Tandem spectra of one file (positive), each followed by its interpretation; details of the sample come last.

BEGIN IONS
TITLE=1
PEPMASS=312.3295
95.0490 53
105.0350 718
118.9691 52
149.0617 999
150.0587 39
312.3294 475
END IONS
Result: The ion is C20H42NO+. A better scan would help confirm this. Some main peaks are unassigned, so the spectrum may be mixed. tR 9.1 min.

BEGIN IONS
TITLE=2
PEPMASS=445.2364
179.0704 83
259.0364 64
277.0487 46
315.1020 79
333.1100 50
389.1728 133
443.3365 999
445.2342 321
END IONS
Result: Ion formula probably C20H39NaO7P+. A better scan would help confirm this. Some main peaks are unassigned, so the spectrum may be mixed. tR 9.9 min.

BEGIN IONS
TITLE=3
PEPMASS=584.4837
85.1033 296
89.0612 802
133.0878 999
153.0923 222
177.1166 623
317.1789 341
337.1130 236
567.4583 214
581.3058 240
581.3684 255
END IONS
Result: Precursor loses NH3 to 567.4583. By mass alone: 89.0612 C4H9O2+. tR 8.1 min.

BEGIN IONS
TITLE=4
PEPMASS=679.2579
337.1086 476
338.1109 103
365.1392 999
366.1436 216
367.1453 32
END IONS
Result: Tentative formulas, best first: C33H43O15+ 0.25; C40H39O10+ 0.14. tR 9.3 min.

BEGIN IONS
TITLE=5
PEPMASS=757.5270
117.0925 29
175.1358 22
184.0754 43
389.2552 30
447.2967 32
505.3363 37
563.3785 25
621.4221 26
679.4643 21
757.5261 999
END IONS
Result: Ion formula probably C42H75N2NaO6P+. This ion alone may not settle the call. Estimated probability 0.87. tR 9.4 min.
Peak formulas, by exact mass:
117.0925: C6H13O2+
757.5261: precursor

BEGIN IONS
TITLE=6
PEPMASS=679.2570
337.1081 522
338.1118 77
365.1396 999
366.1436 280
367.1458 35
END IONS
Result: Tentative formulas, best first: C33H43O15+ 0.28; C31H44NaO15+ 0.09. tR 9.3 min.

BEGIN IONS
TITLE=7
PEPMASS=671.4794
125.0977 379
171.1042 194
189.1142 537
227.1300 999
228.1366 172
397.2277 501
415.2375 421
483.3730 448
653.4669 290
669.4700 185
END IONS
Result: Ion formula probably C37H67O10+. tR 9.1 min.
Peak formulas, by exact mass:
125.0977: C8H13O+
189.1142: C9H17O4+
227.1300: C12H19O4+
415.2375: C21H35O8+
483.3730: C28H51O6+
653.4669: C37H65O9+ (loss of H2O)

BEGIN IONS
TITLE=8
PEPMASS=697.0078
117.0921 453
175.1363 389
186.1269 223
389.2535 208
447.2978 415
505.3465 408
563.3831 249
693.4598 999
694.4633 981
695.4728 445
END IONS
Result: Unknown. tR 9.0 min.

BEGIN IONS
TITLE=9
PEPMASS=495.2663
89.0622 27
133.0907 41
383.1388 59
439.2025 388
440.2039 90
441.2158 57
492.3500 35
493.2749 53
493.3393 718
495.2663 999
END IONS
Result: The ion is C30H40O4P+. A better scan would help confirm this. tR 8.1 min.

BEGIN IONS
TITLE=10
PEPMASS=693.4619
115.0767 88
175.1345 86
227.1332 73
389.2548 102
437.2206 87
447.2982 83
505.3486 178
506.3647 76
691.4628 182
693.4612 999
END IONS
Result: Ion formula probably C37H66NaO10+. A better scan would help confirm this. Estimated probability 0.86. tR 9.1 min.
Peak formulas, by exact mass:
115.0767: C6H11O2+
175.1345: C9H19O3+
437.2206: C21H34NaO8+
693.4612: precursor

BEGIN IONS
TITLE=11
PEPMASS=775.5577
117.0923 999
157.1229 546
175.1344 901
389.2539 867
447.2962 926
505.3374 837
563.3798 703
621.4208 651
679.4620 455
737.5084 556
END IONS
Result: Not annotated. tR 9.6 min.

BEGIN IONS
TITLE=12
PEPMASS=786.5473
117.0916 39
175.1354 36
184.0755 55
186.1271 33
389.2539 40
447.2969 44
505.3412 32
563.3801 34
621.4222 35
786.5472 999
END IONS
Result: Ion formula probably C44H78NNaO7P+. This ion alone may not settle the call. Estimated probability 0.70. tR 9.6 min.
Peak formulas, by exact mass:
117.0916: C6H13O2+
786.5472: precursor

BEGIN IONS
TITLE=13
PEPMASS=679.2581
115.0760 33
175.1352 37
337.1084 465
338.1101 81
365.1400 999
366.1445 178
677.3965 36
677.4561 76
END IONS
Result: Tentative formulas, best first: C33H43O15+ 0.33; C31H44NaO15+ 0.10. tR 9.1 min.

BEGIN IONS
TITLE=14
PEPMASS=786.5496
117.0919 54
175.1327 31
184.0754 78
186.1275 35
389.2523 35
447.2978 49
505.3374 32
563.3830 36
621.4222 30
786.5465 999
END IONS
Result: Ion formula probably C44H78NNaO7P+. This ion alone may not settle the call. Estimated probability 0.57. tR 9.6 min.
Peak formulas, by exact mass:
117.0919: C6H13O2+
175.1327: C9H19O3+
786.5465: precursor

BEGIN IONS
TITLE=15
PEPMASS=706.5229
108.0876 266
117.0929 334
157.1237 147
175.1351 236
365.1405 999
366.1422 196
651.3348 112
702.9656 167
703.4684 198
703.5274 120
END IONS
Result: Ion formula probably C41H73NO6P+. This ion alone may not settle the call. tR 9.2 min.

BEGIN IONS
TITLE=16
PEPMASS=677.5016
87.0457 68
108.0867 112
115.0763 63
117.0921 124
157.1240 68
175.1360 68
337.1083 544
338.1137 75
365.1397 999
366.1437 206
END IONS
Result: Ion formula probably C37H70N2NaO7+. A better scan would help confirm this. tR 9.0 min.

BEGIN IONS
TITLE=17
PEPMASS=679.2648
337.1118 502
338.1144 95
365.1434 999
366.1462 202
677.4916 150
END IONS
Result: Tentative formulas, best first: C33H43O15+ 0.24. tR 8.1 min.

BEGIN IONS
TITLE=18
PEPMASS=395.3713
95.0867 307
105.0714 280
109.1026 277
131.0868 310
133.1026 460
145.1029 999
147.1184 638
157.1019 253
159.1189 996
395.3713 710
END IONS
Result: Ion formula probably C29H47+. Class: Steroids and steroid derivatives. A better scan would help confirm this. Estimated probability 0.86. tR 9.2 min.
Peak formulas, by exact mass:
95.0867: C7H11+
105.0714: C8H9+
109.1026: C8H13+
131.0868: C10H11+
133.1026: C10H13+
145.1029: C11H13+
147.1184: C11H15+
157.1019: C12H13+
159.1189: C12H15+
395.3713: precursor
Candidates, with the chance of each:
Ikshusterol, CCC(CCC(C)C1CCC2C3C(O)C=C4CC(O)CCC4(C)C3CCC12C)C(C)C as [M+H-2H2O]+, p=0.15
Stigmast-4-ene-3,6-diol, CCC(CCC(C)C1CCC2C3CC(O)C4=CC(O)CCC4(C)C3CCC12C)C(C)C as [M+H-2H2O]+, p=0.04
CCC(CCC(C)C1CCC2C3C=CC4=CC=CCC4(C)C3CCC12C)C(C)C as [M+H]+, p=0.03
other, p=0.78

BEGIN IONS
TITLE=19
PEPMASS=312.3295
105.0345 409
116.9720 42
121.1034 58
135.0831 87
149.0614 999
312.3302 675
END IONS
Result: The ion is C20H42NO+. A better scan would help confirm this. tR 9.1 min.

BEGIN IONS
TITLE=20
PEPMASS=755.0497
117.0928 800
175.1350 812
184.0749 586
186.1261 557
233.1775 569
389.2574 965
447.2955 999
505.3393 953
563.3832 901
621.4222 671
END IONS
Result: By mass alone: 117.0928 C6H13O2+. tR 9.4 min.

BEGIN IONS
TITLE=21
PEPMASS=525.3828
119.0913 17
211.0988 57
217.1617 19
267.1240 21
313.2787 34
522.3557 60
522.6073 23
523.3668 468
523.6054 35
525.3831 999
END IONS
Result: C28H54NaO7+; most likely C28H54O7 as [M+Na]+. No structure assigned. tR 8.6 min.

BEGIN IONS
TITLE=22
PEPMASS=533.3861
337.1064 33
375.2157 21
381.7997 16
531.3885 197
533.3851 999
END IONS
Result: Ion formula probably C30H54NaO6+. This ion alone may not settle the call. tR 9.5 min.

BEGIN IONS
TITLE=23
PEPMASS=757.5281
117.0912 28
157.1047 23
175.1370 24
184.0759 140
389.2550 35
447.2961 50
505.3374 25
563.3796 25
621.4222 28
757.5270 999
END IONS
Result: Ion formula probably C42H75N2NaO6P+. This ion alone may not settle the call. Estimated probability 0.85. tR 9.4 min.
Peak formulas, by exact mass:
117.0912: C6H13O2+
757.5270: precursor

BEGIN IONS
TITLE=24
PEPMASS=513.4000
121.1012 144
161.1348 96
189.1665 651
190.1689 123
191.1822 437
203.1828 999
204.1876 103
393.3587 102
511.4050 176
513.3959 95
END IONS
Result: Ion formula probably C33H53O4+. Some main peaks are unassigned, so the spectrum may be mixed. tR 8.9 min.

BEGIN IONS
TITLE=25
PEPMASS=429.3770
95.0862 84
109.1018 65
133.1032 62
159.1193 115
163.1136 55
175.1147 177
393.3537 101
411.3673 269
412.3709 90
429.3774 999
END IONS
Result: C29H49O2+; most likely C29H48O2 as [M+H]+. No structure assigned. Estimated probability 0.78. tR 9.4 min.
Peak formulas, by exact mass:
95.0862: C7H11+
109.1018: C8H13+
133.1032: C10H13+
163.1136: C11H15O+
393.3537: C29H45+ (loss of 2 H2O)
411.3673: C29H47O+ (loss of H2O)
429.3774: precursor
Candidates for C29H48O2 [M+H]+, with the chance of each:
CCC(CCC(C)C1CCC2C3C(=O)C=C4CC(O)CCC4(C)C3CCC12C)C(C)C, p=0.12
CCC(CCC(C)C1CCC2C3C(C=O)=C4CC(O)CCC4(C)C3CCC12C)C(C)C, p=0.08
Stigmastane-3,6-dione, CCC(CCC(C)C1CCC2C3CC(=O)C4CC(=O)CCC4(C)C3CCC12C)C(C)C, p=0.04
other, p=0.76

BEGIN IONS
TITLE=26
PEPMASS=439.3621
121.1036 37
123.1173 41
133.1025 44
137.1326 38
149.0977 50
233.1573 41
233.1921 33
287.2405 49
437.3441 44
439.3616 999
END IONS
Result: C30H47O2+; most likely C30H46O2 as [M+H]+. No structure assigned. A better scan would help confirm this. Estimated probability 0.88. tR 9.1 min.
Peak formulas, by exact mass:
123.1173: C9H15+
133.1025: C10H13+
137.1326: C10H17+
149.0977: C10H13O+
233.1921: C16H25O+
287.2405: C20H31O+
439.3616: precursor

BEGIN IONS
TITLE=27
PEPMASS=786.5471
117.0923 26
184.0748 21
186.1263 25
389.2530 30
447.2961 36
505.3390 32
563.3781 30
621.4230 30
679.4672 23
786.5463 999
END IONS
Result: Ion formula probably C44H78NNaO7P+. This ion alone may not settle the call. Estimated probability 0.70. tR 9.7 min.
Peak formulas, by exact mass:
117.0923: C6H13O2+
505.3390: C28H51NaO4P+
786.5463: precursor

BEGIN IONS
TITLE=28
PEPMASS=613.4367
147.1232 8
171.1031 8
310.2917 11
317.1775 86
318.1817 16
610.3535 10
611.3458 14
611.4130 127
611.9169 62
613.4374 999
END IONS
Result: Ion formula probably C32H62NaO9+. This ion alone may not settle the call. tR 8.5 min.

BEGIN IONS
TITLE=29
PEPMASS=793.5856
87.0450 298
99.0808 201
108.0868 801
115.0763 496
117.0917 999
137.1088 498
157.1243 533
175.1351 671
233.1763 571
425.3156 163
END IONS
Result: By mass alone: 157.1243 C9H17O2+, 137.1088 C8H13N2+, 87.0450 C4H7O2+. tR 9.8 min.

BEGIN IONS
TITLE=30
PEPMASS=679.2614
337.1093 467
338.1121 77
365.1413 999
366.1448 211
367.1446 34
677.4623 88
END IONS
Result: Tentative formulas, best first: C33H43O15+ 0.42. tR 8.7 min.

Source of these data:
Source: Homo sapiens
Instrument: maXis
Preparation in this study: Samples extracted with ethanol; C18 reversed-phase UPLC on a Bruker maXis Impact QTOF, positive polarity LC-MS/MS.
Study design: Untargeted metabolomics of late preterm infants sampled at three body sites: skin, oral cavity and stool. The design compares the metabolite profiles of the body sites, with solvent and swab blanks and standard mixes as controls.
Clinical group: healthy late preterm infant
Method: C18 RP-UPLC maXis Impact positive mode
Material: oral cavity swab
Keywords: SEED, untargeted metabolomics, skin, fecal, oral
